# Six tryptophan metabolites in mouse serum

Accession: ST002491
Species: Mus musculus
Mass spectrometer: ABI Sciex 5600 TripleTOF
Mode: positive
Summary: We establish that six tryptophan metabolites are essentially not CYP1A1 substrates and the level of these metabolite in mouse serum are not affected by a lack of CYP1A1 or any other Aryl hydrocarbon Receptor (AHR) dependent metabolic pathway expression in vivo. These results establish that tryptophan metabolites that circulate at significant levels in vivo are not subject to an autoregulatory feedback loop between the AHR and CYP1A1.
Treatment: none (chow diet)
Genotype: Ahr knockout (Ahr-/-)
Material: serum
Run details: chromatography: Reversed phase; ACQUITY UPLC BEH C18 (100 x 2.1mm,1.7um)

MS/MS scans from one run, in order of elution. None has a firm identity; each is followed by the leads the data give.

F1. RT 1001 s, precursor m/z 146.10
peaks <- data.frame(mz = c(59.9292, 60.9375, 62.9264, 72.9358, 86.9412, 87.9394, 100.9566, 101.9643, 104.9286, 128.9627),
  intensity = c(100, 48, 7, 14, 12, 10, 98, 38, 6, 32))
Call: Likely inorganic or metal-containing ion.

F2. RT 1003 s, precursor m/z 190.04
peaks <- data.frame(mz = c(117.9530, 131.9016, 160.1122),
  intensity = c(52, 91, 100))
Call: Likely inorganic or metal-containing ion. This scan alone may not settle the call.

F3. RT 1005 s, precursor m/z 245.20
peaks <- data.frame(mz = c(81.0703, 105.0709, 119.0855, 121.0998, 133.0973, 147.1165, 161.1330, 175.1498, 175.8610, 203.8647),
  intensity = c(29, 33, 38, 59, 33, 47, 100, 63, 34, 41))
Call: Likely inorganic or metal-containing ion. This scan alone may not settle the call.

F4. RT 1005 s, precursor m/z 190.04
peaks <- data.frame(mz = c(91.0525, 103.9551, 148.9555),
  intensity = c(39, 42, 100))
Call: Likely inorganic or metal-containing ion. This scan alone may not settle the call.

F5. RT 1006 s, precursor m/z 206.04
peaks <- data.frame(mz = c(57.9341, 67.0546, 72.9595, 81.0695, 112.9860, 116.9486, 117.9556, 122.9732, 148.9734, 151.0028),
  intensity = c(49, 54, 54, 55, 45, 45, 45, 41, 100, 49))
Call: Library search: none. No confident formula.

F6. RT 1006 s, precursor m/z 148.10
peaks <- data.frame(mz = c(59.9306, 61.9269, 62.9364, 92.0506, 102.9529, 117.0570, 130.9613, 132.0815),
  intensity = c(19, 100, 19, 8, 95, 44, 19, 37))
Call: Likely inorganic or metal-containing ion. This scan alone may not settle the call.

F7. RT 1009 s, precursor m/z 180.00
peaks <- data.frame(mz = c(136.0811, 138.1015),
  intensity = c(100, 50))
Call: Likely inorganic or metal-containing ion. This scan alone may not settle the call.

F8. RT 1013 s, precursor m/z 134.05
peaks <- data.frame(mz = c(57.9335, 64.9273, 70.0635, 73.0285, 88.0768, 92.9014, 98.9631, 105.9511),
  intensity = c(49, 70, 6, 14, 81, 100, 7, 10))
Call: Likely inorganic or metal-containing ion.
